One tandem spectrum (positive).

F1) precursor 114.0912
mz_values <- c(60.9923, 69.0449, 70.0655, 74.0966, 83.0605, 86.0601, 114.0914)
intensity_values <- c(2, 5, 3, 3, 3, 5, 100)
C6H12NO+; most likely C6H11NO as [M+H]+. No structure assigned. It comes off at 10.5 min.
Peak assignments: 70.0655: C4H8N+ (C2H4O lost); 86.0601: C4H8NO+ (C2H4 lost); 114.0914: C6H12NO+ precursor

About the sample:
Organism: Rattus norvegicus
MS platform: Q Exactive
Preparation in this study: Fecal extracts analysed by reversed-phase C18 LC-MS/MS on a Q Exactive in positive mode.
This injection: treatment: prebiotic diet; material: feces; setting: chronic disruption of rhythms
Dataset: ONR Primary - Rat - fecal
